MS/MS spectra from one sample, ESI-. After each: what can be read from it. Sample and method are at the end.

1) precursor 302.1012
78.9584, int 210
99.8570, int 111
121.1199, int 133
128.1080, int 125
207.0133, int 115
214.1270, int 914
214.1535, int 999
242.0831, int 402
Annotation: Best ion formula, uncertain: C9H21NO8P-. A better scan would help confirm this. Much of the strong signal is not assigned to this ion. Observed at 1.9 min. Collision energy 40.

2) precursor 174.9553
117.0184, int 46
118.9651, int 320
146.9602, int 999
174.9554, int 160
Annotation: Probably not a sample metabolite as such: calcium adduct ion, CaC3H3O6-. Confidence 0.89. Observed at 1.9 min. Collision energy 40.

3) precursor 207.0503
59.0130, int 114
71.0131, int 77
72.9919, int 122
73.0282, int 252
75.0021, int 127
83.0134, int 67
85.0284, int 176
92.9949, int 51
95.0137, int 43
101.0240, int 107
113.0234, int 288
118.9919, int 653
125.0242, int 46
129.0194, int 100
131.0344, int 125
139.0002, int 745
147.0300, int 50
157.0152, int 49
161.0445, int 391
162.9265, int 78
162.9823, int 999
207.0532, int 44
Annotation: Precursor loses CH2O2 to 161.0445. Observed at 2.0 min. Collision energy 40.

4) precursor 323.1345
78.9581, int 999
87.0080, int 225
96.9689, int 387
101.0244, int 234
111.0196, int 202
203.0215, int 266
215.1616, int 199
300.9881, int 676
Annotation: Unknown. The spectrum may be mixed. Observed at 2.0 min. Collision energy 40.

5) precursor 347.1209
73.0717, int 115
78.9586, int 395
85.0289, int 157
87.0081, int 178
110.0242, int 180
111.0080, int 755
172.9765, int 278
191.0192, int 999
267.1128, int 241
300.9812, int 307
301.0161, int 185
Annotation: Not annotated. The spectrum may be mixed. Observed at 2.0 min. Collision energy 40.

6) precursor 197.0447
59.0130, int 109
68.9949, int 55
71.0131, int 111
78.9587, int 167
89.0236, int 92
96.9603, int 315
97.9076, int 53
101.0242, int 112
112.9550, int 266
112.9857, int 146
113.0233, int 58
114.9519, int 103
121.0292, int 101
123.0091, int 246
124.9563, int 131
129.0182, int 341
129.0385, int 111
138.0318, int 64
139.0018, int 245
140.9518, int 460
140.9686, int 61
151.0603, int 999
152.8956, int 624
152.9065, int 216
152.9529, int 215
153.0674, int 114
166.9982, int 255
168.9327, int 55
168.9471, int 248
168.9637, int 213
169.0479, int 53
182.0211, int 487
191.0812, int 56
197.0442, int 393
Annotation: Unassigned. The spectrum may be mixed. Observed at 2.0 min. Collision energy 40.

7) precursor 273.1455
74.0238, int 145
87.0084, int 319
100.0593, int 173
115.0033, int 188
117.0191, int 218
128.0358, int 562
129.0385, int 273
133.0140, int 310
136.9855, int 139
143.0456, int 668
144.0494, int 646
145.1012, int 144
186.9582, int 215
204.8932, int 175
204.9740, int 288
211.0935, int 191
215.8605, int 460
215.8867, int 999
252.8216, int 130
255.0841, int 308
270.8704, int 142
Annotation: Unassigned. The spectrum may be mixed. Observed at 2.0 min. Collision energy 40.

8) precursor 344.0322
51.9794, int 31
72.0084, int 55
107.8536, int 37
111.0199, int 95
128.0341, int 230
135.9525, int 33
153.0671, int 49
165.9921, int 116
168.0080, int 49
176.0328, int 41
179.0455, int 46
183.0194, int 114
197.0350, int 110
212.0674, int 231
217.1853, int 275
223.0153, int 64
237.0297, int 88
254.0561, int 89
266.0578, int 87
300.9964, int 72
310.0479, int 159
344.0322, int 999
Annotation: No annotation. Observed at 2.0 min. Collision energy 40.

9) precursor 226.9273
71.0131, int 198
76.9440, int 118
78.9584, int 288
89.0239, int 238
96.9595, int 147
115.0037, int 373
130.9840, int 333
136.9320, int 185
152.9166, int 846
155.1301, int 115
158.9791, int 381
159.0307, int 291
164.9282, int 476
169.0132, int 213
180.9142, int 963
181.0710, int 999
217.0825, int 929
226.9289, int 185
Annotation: Likely inorganic or metal-containing ion. Confidence 0.80. The spectrum may be mixed. Observed at 2.0 min. Collision energy 40.

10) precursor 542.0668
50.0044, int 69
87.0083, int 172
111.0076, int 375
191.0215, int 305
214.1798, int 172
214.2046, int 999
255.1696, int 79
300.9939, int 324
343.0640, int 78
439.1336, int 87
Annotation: No confident match or formula. Observed at 2.0 min. Collision energy 40.

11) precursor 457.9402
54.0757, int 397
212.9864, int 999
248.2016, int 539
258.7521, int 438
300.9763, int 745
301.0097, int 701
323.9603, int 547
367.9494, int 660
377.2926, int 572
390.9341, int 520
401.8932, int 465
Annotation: Likely inorganic or metal-containing ion. Confidence 0.65. Observed at 2.1 min. Collision energy 40.

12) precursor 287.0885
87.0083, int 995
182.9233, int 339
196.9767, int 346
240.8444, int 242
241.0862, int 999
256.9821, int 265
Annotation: Best ion formula, uncertain: C11H15N2O7-. Observed at 2.1 min. Collision energy 40.

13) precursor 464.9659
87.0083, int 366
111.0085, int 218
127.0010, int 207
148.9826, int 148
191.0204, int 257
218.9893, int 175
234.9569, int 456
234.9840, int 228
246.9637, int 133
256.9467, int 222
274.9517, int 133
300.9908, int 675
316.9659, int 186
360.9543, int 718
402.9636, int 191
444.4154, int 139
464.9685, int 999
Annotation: Unknown. Observed at 2.2 min. Collision energy 40.

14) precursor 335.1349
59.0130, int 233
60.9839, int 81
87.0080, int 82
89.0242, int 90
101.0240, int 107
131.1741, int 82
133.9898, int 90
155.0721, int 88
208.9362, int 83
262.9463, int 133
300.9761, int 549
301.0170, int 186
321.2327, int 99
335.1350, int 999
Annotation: No confident match or formula. Observed at 2.2 min. Collision energy 40.

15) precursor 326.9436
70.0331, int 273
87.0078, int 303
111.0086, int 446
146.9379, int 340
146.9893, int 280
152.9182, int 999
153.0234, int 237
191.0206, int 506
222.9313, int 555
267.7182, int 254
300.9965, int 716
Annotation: Unassigned. The spectrum may be mixed. Observed at 2.2 min. Collision energy 40.

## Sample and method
Sample origin: Triticum aestivum
Mass spectrometer: Thermo Q Exactive HF-X Orbitrap
Method: negative polarity, C18
Strain: Zhoumai 22
Material: grain
Extract: 80% methanol
Run details: cultivar: ZM22; sample source: wheat grains
Title: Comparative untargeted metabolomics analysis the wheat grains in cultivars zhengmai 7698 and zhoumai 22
